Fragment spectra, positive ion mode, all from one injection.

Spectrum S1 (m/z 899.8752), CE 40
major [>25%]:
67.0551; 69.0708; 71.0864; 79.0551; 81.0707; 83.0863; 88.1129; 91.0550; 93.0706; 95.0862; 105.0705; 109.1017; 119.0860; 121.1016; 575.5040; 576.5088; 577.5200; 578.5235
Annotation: Fragments with one fitting formula: 121.1016 C9H13+, 119.0860 C9H11+, 109.1017 C8H13+, 105.0705 C8H9+, 95.0862 C7H11+, 93.0706 C7H9+, 91.0550 C7H7+, 88.1129 C5H14N+, 83.0863 C6H11+, 81.0707 C6H9+, 79.0551 C6H7+, 71.0864 C5H11+, 69.0708 C5H9+, 67.0551 C5H7+. Commonly read as 91.0550 (benzyl or tropylium), though other structures fit. The spectrum may be mixed. Retention 631 s.

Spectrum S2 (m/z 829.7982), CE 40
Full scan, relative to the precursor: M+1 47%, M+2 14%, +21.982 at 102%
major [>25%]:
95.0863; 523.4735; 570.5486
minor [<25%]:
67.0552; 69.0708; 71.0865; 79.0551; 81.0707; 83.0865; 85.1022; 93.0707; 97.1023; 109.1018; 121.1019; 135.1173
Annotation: Fragments with one fitting formula: 121.1019 C9H13+, 109.1018 C8H13+, 95.0863 C7H11+, 93.0707 C7H9+, 85.1022 C6H13+, 83.0865 C6H11+, 81.0707 C6H9+, 79.0551 C6H7+, 71.0865 C5H11+, 69.0708 C5H9+, 67.0552 C5H7+. Retention 632 s.

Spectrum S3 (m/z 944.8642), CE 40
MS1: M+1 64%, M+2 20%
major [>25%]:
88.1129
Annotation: Ion formula probably C60H114NO6+. Estimated probability 0.84. Retention 632 s.

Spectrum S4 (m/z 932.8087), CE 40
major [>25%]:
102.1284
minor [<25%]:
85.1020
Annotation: Ion formula probably C61H106NO5+. This scan alone may not settle the call. Estimated probability 0.69. The spectrum may be mixed. Retention 632 s.
Assigned peaks: 85.1020: C6H13+

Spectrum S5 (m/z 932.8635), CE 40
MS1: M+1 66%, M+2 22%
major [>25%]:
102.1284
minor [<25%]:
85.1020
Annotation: Ion formula probably C59H114NO6+. Estimated probability 0.80. Retention 632 s.
Assigned peaks: 85.1020: C6H13+

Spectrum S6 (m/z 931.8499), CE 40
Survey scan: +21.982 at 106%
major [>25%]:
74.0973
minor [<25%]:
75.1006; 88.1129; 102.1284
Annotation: The ion is C59H112NO6+. What was isolated is the M+1 isotope of that ion. Estimated probability 0.93. Retention 633 s.

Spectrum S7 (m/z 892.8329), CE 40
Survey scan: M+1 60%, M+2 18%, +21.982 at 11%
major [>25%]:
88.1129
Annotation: Ion formula probably C56H110NO6+. Estimated probability 0.87. Retention 633 s.

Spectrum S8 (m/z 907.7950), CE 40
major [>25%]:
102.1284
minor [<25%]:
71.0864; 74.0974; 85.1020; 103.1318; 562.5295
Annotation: Ion formula probably C59H104NO5+. What was isolated is the M+1 isotope of that ion. Estimated probability 0.72. The spectrum may be mixed. Retention 633 s.

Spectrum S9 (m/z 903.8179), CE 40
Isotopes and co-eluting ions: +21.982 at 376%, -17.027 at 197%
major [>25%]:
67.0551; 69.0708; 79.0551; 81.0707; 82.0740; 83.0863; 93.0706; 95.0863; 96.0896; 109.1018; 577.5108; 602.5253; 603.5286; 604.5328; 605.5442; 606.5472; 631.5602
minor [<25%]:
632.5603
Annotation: Fragments with one fitting formula: 109.1018 C8H13+, 95.0863 C7H11+, 93.0706 C7H9+, 83.0863 C6H11+, 81.0707 C6H9+, 79.0551 C6H7+, 69.0708 C5H9+, 67.0551 C5H7+. Retention 633 s.

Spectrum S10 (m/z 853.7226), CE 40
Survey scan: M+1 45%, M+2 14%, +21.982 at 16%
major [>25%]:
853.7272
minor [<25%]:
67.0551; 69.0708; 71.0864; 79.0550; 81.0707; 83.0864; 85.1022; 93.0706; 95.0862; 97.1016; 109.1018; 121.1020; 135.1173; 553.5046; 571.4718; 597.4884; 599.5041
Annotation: Ion C53H98NaO6+, likely [M+Na]+ of C53H98O6; structure open. Estimated probability 0.72. Retention 634 s.
Assigned peaks: 853.7272: C53H98NaO6+ (precursor) | 599.5041: C37H68NaO4+ | 597.4884: C37H66NaO4+ | 571.4718: C35H64NaO4+ | 135.1173: C10H15+ | 121.1020: C9H13+ | 109.1018: C8H13+ | 97.1016: C7H13+ | 95.0862: C7H11+ | 93.0706: C7H9+ | 85.1022: C6H13+ | 83.0864: C6H11+ | 81.0707: C6H9+ | 79.0550: C6H7+ | 71.0864: C5H11+ | 69.0708: C5H9+ | 67.0551: C5H7+

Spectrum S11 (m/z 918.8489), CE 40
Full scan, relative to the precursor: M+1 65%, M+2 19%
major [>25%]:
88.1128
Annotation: Ion formula probably C58H112NO6+. Estimated probability 0.82. Retention 634 s.

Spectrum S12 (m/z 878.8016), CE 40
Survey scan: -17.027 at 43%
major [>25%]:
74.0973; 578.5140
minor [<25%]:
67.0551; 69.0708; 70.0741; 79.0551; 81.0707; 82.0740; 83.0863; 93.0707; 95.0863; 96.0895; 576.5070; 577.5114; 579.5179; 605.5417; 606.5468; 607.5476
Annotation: Fragments with one fitting formula: 95.0863 C7H11+, 93.0707 C7H9+, 83.0863 C6H11+, 81.0707 C6H9+, 79.0551 C6H7+, 74.0973 C4H12N+, 69.0708 C5H9+, 67.0551 C5H7+. Retention 635 s.

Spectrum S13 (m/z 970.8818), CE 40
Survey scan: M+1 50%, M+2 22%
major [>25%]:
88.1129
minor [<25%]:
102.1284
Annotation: Ion formula probably C62H116NO6+. Estimated probability 0.89. Retention 635 s.

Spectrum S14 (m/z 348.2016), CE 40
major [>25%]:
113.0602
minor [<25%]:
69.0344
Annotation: [M+NH4]+ of C16H26O7; a weak lead is Tetraethylene glycol dimethacrylate, C=C(C)C(=O)OCCOCCOCCOCCOC(=O)C(=C)C or something close to it. Estimated probability 0.51. Retention 636 s.
Assigned peaks: 113.0602: C6H9O2+ | 69.0344: C4H5O+
Candidates for C16H26O7 [M+NH4]+, with the chance of each: Tetraethylene glycol dimethacrylate, C=C(C)C(=O)OCCOCCOCCOCCOC(=O)C(=C)C: 0.33 | C=C(C)C(=O)OCCOCC(OCC)OCCOC(=O)C(=C)C: 0.04 | none of these: 0.63

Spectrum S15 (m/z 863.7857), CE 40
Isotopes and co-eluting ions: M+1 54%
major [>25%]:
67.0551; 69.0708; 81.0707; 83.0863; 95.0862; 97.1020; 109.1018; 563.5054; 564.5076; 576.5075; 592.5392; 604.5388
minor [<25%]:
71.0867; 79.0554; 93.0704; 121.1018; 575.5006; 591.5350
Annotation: The ion is C54H104NO6+. Class: Glycerolipids. What was isolated is the M+1 isotope of that ion. Estimated probability 0.93. Retention 636 s.

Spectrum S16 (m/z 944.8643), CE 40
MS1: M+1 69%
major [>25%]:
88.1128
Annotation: Ion formula probably C60H114NO6+. Estimated probability 0.87. Retention 637 s.

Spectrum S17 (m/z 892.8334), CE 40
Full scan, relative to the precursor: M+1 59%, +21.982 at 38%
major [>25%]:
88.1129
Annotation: Ion formula probably C56H110NO6+. Estimated probability 0.78. Retention 638 s.
Assigned peaks: 88.1129: C5H14N+

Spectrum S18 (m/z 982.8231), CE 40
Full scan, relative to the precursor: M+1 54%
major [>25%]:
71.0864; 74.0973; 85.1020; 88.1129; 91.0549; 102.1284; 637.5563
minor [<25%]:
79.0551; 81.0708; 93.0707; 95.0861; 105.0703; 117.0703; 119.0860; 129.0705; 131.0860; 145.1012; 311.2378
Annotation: Ion formula probably C65H108NO5+. This ion alone may not settle the call. Estimated probability 0.79. Retention 638 s.
Assigned peaks: 145.1012: C11H13+ | 131.0860: C10H11+ | 129.0705: C10H9+ | 119.0860: C9H11+ | 117.0703: C9H9+ | 105.0703: C8H9+ | 102.1284: C6H16N+ | 95.0861: C7H11+ | 93.0707: C7H9+ | 91.0549: C7H7+ | 88.1129: C5H14N+ | 85.1020: C6H13+ | 81.0708: C6H9+ | 79.0551: C6H7+ | 74.0973: C4H12N+ | 71.0864: C5H11+

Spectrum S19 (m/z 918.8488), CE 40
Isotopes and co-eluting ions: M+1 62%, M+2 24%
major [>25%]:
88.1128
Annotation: Ion formula probably C58H112NO6+. Estimated probability 0.82. Retention 638 s.

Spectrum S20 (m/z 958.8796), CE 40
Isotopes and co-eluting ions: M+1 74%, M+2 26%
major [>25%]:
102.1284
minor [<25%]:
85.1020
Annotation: Ion formula probably C61H116NO6+. Estimated probability 0.83. Retention 639 s.
Assigned peaks: 85.1020: C6H13+

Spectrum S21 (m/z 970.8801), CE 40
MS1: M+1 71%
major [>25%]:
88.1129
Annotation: Ion formula probably C62H116NO6+. Class: Glycerolipids. Estimated probability 0.89. Retention 639 s.

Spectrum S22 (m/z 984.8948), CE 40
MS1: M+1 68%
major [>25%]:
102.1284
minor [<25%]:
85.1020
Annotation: Ion formula probably C63H118NO6+. Estimated probability 0.86. Retention 640 s.
Assigned peaks: 85.1020: C6H13+

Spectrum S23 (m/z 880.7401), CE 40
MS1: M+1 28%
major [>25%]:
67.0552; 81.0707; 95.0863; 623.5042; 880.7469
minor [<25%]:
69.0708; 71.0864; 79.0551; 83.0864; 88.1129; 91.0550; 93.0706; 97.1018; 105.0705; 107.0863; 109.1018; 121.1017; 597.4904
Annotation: Fragments with one fitting formula: 121.1017 C9H13+, 109.1018 C8H13+, 107.0863 C8H11+, 105.0705 C8H9+, 97.1018 C7H13+, 95.0863 C7H11+, 93.0706 C7H9+, 91.0550 C7H7+, 88.1129 C5H14N+, 83.0864 C6H11+, 81.0707 C6H9+, 79.0551 C6H7+, 71.0864 C5H11+, 69.0708 C5H9+, 67.0552 C5H7+. Commonly read as 91.0550 (benzyl or tropylium), though other structures fit. Retention 640 s.

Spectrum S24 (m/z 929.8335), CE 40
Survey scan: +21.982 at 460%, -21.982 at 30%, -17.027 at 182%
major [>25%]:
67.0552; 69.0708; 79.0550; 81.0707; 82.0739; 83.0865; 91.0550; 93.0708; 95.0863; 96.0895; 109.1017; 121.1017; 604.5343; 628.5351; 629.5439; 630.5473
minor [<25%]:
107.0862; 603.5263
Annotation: Fragments with one fitting formula: 121.1017 C9H13+, 109.1017 C8H13+, 107.0862 C8H11+, 95.0863 C7H11+, 93.0708 C7H9+, 91.0550 C7H7+, 83.0865 C6H11+, 81.0707 C6H9+, 79.0550 C6H7+, 69.0708 C5H9+, 67.0552 C5H7+. Commonly read as 91.0550 (benzyl or tropylium), though other structures fit. Retention 640 s.

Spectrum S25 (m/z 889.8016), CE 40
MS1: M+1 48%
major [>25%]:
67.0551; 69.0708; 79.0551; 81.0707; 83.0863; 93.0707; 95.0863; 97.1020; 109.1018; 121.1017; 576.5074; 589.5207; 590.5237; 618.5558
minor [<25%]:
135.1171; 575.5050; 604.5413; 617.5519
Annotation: The ion is C56H106NO6+. What was isolated is the M+1 isotope of that ion. Estimated probability 0.96. Retention 641 s.

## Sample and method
Organism or sample type: Homo sapiens; Rickettsia parkeri
Acquired on: Thermo Q Exactive HF hybrid Orbitrap
Study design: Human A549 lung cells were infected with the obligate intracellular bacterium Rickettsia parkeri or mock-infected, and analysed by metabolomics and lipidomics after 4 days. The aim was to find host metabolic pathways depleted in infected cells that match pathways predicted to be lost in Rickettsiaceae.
Run details: time: 4 days; strain: A549; material: A549 cells; treatment: Rickettsia parkeri infection
Study: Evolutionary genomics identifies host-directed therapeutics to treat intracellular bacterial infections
